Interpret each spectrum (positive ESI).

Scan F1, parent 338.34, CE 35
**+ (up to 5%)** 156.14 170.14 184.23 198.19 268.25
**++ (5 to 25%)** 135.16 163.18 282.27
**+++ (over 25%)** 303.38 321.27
Best ion formula, uncertain: C22H44NO+. A better scan would help confirm this. Observed at 2459 s.

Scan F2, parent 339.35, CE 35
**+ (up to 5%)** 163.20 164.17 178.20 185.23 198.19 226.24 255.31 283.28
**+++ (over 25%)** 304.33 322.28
Best ion formula, uncertain: C22H44NO+. What was isolated is the M+1 isotope of that ion. Observed at 2459 s.

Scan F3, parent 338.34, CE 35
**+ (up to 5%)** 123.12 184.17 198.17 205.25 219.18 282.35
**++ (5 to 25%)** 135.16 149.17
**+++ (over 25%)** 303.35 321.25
Best ion formula, uncertain: C22H44NO+. A better scan would help confirm this. Observed at 2461 s.

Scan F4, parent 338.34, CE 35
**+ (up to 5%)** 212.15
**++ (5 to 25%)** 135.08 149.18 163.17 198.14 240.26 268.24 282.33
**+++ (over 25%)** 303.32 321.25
Best ion formula, uncertain: C22H44NO+. A better scan would help confirm this. Observed at 2462 s.

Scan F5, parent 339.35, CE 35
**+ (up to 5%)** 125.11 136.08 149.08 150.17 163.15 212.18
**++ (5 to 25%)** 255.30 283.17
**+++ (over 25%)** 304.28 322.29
Best ion formula, uncertain: C22H44NO+. What was isolated is the M+1 isotope of that ion. Observed at 2463 s.

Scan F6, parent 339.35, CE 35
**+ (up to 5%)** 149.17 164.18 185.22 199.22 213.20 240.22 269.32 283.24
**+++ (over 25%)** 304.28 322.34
Best ion formula, uncertain: C22H44NO+. What was isolated is the M+1 isotope of that ion. Observed at 2464 s.

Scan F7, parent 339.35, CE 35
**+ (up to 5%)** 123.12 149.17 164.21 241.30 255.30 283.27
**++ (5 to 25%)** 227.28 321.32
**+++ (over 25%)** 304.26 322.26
Best ion formula, uncertain: C22H44NO+. What was isolated is the M+1 isotope of that ion. Observed at 2465 s.

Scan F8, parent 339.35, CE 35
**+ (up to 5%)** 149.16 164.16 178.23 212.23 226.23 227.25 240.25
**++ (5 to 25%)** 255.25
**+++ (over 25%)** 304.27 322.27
Best ion formula, uncertain: C22H44NO+. What was isolated is the M+1 isotope of that ion. Observed at 2467 s.

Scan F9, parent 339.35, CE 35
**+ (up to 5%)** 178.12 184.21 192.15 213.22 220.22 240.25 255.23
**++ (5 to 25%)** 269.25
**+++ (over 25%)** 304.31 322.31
Best ion formula, uncertain: C22H44NO+. What was isolated is the M+1 isotope of that ion. Observed at 2469 s.

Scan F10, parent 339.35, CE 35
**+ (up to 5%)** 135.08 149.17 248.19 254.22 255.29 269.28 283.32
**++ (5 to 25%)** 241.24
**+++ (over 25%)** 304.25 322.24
Best ion formula, uncertain: C22H44NO+. What was isolated is the M+1 isotope of that ion. Observed at 2470 s.

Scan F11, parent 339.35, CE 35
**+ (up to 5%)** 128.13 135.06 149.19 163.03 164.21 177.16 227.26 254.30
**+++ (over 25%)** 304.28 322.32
Best ion formula, uncertain: C22H44NO+. What was isolated is the M+1 isotope of that ion. Observed at 2472 s.

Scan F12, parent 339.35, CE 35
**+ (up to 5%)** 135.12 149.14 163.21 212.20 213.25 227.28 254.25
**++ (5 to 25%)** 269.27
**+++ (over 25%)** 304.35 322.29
Best ion formula, uncertain: C22H44NO+. What was isolated is the M+1 isotope of that ion. Observed at 2473 s.

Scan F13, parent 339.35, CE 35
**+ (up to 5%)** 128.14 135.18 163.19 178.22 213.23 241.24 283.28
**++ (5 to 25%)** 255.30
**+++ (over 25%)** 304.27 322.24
Best ion formula, uncertain: C22H44NO+. What was isolated is the M+1 isotope of that ion. Observed at 2475 s.

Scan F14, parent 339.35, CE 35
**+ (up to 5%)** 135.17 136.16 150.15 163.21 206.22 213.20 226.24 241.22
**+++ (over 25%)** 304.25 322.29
Best ion formula, uncertain: C22H44NO+. What was isolated is the M+1 isotope of that ion. Observed at 2477 s.

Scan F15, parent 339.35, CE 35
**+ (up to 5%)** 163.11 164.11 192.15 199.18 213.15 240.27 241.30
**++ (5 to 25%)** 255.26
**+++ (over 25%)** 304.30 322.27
Best ion formula, uncertain: C22H44NO+. What was isolated is the M+1 isotope of that ion. Observed at 2478 s.

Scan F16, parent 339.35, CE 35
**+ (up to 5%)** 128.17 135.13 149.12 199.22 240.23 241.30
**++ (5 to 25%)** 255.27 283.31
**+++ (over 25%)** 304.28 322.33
Best ion formula, uncertain: C22H44NO+. What was isolated is the M+1 isotope of that ion. Observed at 2480 s.

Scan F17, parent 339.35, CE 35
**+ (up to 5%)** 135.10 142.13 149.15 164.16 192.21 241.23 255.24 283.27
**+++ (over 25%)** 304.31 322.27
Best ion formula, uncertain: C22H44NO+. What was isolated is the M+1 isotope of that ion. Observed at 2482 s.

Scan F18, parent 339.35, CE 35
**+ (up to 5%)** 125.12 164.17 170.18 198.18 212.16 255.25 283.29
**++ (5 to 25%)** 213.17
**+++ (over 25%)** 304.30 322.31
Tentatively the lipid FA 22:1 amide (C22H43NO, [M+H]+). What was isolated is the M+1 isotope of that ion. Observed at 2483 s.

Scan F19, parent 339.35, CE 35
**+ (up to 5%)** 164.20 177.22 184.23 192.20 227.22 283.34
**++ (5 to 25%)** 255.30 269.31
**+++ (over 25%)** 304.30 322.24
Best ion formula, uncertain: C22H44NO+. What was isolated is the M+1 isotope of that ion. Observed at 2490 s.

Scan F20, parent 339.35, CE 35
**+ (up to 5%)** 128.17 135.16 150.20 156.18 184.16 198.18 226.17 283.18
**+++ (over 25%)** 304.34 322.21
Best ion formula, uncertain: C22H44NO+. What was isolated is the M+1 isotope of that ion. Observed at 2492 s.

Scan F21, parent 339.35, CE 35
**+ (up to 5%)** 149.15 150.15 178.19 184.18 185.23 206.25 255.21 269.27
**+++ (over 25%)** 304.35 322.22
Best ion formula, uncertain: C22H44NO+. What was isolated is the M+1 isotope of that ion. Observed at 2493 s.

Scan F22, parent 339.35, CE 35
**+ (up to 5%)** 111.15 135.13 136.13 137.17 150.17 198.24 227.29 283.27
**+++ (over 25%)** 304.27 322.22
Best ion formula, uncertain: C22H44NO+. What was isolated is the M+1 isotope of that ion. Observed at 2495 s.

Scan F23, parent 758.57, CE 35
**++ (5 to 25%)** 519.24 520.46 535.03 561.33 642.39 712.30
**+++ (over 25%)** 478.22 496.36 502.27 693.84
Best ion formula, uncertain: C42H81NO8P+. Observed at 2497 s.

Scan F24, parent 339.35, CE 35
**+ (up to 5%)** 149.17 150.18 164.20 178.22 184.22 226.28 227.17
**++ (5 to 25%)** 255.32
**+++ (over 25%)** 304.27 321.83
Best ion formula, uncertain: C22H44NO+. What was isolated is the M+1 isotope of that ion. Observed at 2497 s.

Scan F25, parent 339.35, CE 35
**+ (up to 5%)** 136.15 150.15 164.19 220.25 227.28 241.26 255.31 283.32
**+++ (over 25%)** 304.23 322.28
Best ion formula, uncertain: C22H44NO+. What was isolated is the M+1 isotope of that ion. Observed at 2498 s.

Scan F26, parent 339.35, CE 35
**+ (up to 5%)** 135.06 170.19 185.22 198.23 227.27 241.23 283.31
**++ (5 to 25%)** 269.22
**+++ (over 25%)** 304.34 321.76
Best ion formula, uncertain: C22H44NO+. What was isolated is the M+1 isotope of that ion. Observed at 2500 s.

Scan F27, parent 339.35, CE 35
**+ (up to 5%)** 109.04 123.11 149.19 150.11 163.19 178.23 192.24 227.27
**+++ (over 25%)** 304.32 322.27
Best ion formula, uncertain: C22H44NO+. What was isolated is the M+1 isotope of that ion. Observed at 2502 s.

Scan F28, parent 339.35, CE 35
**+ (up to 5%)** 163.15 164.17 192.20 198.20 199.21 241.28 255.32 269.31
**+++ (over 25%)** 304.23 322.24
Best ion formula, uncertain: C22H44NO+. What was isolated is the M+1 isotope of that ion. Observed at 2503 s.

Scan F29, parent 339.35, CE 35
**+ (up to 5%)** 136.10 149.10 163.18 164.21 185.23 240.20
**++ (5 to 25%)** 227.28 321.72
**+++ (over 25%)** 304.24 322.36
Best ion formula, uncertain: C22H44NO+. What was isolated is the M+1 isotope of that ion. Observed at 2505 s.

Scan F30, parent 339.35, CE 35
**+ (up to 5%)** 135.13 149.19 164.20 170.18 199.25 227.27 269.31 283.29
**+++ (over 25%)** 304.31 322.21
Best ion formula, uncertain: C22H44NO+. What was isolated is the M+1 isotope of that ion. Observed at 2507 s.

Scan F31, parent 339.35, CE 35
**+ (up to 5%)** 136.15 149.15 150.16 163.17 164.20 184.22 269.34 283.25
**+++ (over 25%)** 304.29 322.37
Best ion formula, uncertain: C22H44NO+. What was isolated is the M+1 isotope of that ion. Observed at 2509 s.

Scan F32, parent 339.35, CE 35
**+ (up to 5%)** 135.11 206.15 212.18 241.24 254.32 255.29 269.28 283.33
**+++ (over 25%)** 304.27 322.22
Best ion formula, uncertain: C22H44NO+. What was isolated is the M+1 isotope of that ion. Observed at 2510 s.

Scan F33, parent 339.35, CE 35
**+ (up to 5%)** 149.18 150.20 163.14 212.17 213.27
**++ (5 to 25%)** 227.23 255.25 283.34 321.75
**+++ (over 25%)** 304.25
Best ion formula, uncertain: C22H44NO+. What was isolated is the M+1 isotope of that ion. Observed at 2512 s.

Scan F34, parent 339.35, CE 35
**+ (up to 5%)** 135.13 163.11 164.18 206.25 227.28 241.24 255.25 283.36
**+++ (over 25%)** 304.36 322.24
Best ion formula, uncertain: C22H44NO+. What was isolated is the M+1 isotope of that ion. Observed at 2514 s.

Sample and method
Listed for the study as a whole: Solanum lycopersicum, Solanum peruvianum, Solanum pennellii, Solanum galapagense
MS platform: LTQ-FT (Thermo Fisher Scientific)
Sample metadata: cultivar: LA1589; tissue: fruit; organism: Solanum pimpinellifolium
Title: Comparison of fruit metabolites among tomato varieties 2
